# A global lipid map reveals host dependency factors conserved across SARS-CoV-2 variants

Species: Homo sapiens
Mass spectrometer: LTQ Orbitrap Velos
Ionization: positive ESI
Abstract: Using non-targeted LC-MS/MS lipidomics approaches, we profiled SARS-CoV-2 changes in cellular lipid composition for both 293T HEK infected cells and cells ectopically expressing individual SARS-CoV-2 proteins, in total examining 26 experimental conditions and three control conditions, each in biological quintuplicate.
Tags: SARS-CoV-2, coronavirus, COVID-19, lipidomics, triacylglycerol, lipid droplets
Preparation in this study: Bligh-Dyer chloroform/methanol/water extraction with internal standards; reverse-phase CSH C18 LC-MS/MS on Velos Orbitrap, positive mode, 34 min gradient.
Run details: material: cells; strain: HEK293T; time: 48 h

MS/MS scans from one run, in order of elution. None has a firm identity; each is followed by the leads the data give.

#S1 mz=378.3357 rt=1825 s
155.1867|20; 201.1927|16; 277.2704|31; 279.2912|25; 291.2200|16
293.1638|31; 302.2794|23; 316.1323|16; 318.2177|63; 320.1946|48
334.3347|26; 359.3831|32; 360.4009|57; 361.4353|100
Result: Ion formula C22H45NNaO2+; adduct and structure open. This ion alone may not settle the call. Much of the strong signal is not assigned to this ion.

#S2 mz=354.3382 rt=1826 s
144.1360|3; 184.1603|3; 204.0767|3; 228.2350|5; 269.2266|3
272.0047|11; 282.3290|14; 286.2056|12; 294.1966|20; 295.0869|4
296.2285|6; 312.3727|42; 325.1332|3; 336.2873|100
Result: Ion formula probably C22H44NO2+. Much of the strong signal is not assigned to this ion.

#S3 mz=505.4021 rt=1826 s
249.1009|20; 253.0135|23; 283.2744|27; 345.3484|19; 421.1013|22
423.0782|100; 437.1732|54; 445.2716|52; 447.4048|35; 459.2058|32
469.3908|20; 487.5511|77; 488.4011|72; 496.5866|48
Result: Ion formula probably C30H53N2O4+. This scan alone may not settle the call. Much of the strong signal is not assigned to this ion.

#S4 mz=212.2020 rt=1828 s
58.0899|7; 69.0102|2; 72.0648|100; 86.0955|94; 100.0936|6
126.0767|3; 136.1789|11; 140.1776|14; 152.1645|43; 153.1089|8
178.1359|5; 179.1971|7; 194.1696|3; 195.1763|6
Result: Ion formula probably C13H26NO+. This scan alone may not settle the call. Much of the strong signal is not assigned to this ion.

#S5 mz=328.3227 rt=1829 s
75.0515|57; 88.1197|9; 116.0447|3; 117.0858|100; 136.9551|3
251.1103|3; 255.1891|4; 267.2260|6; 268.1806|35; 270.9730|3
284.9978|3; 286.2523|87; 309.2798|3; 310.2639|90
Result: Ion formula probably C20H42NO2+. Much of the strong signal is not assigned to this ion.

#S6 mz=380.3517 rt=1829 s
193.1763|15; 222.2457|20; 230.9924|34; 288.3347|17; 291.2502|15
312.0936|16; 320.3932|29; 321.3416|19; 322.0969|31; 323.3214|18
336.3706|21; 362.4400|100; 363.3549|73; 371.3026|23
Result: Ion formula probably C22H47NNaO2+. This ion alone may not settle the call. Much of the strong signal is not assigned to this ion.

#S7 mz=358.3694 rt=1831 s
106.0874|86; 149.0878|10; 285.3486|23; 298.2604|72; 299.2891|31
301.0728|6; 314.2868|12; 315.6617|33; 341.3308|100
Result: Ion formula C22H48NO2+; adduct and structure open.

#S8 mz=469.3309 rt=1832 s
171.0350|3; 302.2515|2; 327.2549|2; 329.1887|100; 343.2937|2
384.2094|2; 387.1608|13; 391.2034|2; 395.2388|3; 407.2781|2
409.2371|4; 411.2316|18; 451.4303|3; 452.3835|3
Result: Ion formula probably C28H46NaO4+. This scan alone may not settle the call. Much of the strong signal is not assigned to this ion.

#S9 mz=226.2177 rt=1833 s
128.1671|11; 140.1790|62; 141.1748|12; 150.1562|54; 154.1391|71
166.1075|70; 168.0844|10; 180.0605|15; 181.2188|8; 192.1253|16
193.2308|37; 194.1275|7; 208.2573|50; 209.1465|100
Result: Ion formula probably C14H28NO+. This scan alone may not settle the call. Much of the strong signal is not assigned to this ion.

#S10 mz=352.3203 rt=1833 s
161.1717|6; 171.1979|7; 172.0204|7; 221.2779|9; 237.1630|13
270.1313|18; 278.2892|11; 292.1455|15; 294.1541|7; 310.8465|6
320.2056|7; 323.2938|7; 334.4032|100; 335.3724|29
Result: Ion formula probably C20H43NNaO2+. This ion alone may not settle the call. Much of the strong signal is not assigned to this ion.

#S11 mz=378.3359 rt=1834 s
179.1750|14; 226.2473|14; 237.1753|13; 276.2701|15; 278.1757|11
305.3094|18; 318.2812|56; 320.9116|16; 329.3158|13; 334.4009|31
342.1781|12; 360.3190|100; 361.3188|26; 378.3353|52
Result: Ion formula probably C22H45NNaO2+. This ion alone may not settle the call. Much of the strong signal is not assigned to this ion.

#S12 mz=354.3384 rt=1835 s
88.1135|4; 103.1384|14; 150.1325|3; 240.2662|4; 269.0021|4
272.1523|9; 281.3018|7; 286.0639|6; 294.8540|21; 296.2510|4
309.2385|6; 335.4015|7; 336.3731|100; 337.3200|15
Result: Ion formula probably C22H44NO2+. This scan alone may not settle the call. Much of the strong signal is not assigned to this ion.

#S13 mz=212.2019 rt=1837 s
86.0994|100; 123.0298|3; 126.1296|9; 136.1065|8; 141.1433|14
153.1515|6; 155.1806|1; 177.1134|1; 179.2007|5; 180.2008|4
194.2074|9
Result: Ion formula probably C13H26NO+. Much of the strong signal is not assigned to this ion.

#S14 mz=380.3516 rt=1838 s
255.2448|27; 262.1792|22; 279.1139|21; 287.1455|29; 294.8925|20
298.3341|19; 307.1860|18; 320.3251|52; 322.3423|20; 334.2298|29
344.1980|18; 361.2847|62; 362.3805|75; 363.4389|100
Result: Ion formula probably C22H47NNaO2+. This ion alone may not settle the call. Much of the strong signal is not assigned to this ion.

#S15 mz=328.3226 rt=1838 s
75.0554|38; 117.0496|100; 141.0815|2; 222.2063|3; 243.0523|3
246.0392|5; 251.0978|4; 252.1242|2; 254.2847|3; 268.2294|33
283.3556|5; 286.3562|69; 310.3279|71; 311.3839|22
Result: Ion formula probably C20H42NO2+. Much of the strong signal is not assigned to this ion.

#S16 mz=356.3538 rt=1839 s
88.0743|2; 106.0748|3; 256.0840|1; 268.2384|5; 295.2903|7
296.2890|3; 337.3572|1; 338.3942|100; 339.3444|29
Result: Ion formula probably C22H46NO2+. Much of the strong signal is not assigned to this ion.

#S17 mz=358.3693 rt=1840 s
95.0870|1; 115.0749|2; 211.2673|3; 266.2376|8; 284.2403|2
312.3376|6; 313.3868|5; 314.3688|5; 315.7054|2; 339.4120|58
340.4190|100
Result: Ion formula probably C22H48NO2+.

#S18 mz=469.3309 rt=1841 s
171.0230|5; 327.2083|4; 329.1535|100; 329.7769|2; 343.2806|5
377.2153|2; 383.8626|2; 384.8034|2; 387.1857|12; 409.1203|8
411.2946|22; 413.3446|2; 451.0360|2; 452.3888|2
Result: Ion formula probably C28H46NaO4+. This scan alone may not settle the call. Much of the strong signal is not assigned to this ion.

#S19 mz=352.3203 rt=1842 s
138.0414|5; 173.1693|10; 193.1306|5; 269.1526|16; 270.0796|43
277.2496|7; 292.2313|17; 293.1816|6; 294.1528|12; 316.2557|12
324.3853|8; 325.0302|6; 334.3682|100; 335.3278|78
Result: Ion formula probably C20H43NNaO2+. This ion alone may not settle the call. Much of the strong signal is not assigned to this ion.

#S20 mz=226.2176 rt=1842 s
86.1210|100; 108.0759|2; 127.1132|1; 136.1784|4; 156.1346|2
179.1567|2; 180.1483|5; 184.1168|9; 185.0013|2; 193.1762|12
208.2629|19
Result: Ion formula probably C14H28NO+. This scan alone may not settle the call. Much of the strong signal is not assigned to this ion.

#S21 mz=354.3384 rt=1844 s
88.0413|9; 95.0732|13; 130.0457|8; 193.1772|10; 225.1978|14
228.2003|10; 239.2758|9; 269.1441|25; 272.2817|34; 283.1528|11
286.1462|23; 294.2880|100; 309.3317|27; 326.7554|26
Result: Ion formula probably C22H44NO2+. This scan alone may not settle the call. Much of the strong signal is not assigned to this ion.

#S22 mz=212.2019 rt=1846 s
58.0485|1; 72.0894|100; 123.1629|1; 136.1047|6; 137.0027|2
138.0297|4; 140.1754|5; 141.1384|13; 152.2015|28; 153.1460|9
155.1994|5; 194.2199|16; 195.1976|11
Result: Ion formula probably C13H26NO+. Much of the strong signal is not assigned to this ion.

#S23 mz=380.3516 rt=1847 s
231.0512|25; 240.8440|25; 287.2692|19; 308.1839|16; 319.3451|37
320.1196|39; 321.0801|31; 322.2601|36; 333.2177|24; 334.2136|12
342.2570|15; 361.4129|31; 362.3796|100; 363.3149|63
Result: Ion formula probably C22H47NNaO2+. This ion alone may not settle the call. Much of the strong signal is not assigned to this ion.

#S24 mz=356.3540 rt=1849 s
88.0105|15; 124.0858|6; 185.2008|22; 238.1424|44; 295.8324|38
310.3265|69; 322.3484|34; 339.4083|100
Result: Ion formula C22H46NO2+; adduct and structure open. Much of the strong signal is not assigned to this ion.

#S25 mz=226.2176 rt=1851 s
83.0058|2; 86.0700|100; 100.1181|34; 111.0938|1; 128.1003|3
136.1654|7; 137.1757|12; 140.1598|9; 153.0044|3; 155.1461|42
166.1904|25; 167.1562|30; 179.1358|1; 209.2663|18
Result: Ion formula probably C14H28NO+. This scan alone may not settle the call. Much of the strong signal is not assigned to this ion.

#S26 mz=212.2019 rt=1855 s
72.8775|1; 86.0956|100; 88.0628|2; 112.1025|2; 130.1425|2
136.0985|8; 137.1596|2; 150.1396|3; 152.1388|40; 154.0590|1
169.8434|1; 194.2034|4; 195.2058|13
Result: Ion formula probably C13H26NO+.

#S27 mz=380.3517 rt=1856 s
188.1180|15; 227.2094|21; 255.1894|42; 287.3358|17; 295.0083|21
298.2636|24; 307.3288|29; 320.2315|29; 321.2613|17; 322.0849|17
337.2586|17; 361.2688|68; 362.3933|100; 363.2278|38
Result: Ion formula probably C22H47NNaO2+. This ion alone may not settle the call. Much of the strong signal is not assigned to this ion.

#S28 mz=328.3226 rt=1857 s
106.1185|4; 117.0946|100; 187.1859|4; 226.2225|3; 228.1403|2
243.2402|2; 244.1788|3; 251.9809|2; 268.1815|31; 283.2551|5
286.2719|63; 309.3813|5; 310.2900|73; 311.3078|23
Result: Ion formula probably C20H42NO2+. This scan alone may not settle the call. Much of the strong signal is not assigned to this ion.

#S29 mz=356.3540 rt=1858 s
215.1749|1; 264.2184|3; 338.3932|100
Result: Ion formula C22H46NO2+; adduct and structure open. Much of the strong signal is not assigned to this ion.
